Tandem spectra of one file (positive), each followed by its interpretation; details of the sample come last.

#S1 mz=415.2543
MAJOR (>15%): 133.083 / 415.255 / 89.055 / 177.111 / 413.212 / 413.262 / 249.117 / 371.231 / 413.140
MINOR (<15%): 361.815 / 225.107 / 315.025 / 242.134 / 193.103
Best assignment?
The ion is C18H39O10+. Some main peaks are unassigned, so the spectrum may be mixed. Elutes at 148 s.

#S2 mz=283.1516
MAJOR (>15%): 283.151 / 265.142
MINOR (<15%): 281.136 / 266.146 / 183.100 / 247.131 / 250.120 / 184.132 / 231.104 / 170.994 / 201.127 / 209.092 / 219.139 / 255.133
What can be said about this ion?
Precursor loses H2O to 265.142. Ion formula probably C15H23O5+. A better scan would help confirm this. Estimated probability 0.76. Elutes at 148 s.
Possible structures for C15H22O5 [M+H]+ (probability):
- artemisinin, CC1CCC2C(C)C(=O)OC3OC4(C)CCC1C32OO4 11%
- 11-O-debenzoyltashironin, CC1CCC2(O)C13CC(=O)C1(C)C(O)(OCC21C)C3O 5%
- C=C1C(O)OC2OC3(C)CCC4C(C)CCC1C24OO3 4%
- not listed 80%

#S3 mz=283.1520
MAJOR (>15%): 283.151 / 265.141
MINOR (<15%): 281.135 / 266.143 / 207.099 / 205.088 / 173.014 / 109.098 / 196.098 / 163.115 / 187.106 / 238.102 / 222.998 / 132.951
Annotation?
Precursor loses H2O to 265.141. Ion formula probably C15H23O5+. A better scan would help confirm this. Estimated probability 0.83. Elutes at 147 s.
Possible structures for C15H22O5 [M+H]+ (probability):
- artemisinin, CC1CCC2C(C)C(=O)OC3OC4(C)CCC1C32OO4 11%
- 11-O-debenzoyltashironin, CC1CCC2(O)C13CC(=O)C1(C)C(O)(OCC21C)C3O 5%
- C=C1C(O)OC2OC3(C)CCC4C(C)CCC1C24OO3 4%
- not listed 80%

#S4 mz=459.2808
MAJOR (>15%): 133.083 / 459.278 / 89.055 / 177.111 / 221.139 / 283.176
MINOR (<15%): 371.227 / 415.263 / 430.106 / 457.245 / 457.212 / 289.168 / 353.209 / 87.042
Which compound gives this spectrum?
The ion is C20H43O11+. Elutes at 150 s.

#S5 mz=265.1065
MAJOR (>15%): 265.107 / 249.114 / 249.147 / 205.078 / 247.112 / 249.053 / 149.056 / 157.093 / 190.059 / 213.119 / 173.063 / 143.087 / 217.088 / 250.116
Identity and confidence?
The ion is C14H17O5+. A better scan would help confirm this. Some main peaks are unassigned, so the spectrum may be mixed. Elutes at 150 s.

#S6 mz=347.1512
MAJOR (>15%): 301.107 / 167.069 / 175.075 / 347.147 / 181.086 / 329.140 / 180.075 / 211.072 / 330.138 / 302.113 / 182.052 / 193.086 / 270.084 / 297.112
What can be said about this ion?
Precursor loses H2O to 329.140, C2H6O to 301.107. C19H23O6+; most likely C19H22O6 as [M+H]+. No structure assigned. A better scan would help confirm this. Estimated probability 0.70. Elutes at 144 s.
Possible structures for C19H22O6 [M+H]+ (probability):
- COc1cc(OC)c2c(c1)OC(c1ccc(OC)c(OC)c1)CC2O 25%
- not listed 75%

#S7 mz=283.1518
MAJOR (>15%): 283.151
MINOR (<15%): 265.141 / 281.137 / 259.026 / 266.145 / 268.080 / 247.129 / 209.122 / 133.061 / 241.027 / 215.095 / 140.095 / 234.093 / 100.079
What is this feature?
Precursor loses H2O to 265.141, 2 H2O to 247.129. Ion formula probably C15H23O5+. A better scan would help confirm this. Elutes at 144 s.

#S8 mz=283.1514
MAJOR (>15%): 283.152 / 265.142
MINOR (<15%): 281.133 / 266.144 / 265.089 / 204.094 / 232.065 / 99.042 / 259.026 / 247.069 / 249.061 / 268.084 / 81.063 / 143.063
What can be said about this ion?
Ion formula probably C15H23O5+. A better scan would help confirm this. Estimated probability 0.80. Elutes at 145 s.
Possible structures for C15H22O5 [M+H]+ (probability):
- artemisinin, CC1CCC2C(C)C(=O)OC3OC4(C)CCC1C32OO4 11%
- 11-O-debenzoyltashironin, CC1CCC2(O)C13CC(=O)C1(C)C(O)(OCC21C)C3O 5%
- C=C1C(O)OC2OC3(C)CCC4C(C)CCC1C24OO3 4%
- not listed 80%

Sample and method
Organism: Homo sapiens
MS platform: maXis
Sample: clinical group: healthy; material: skin
Dataset: DrugMetabolism
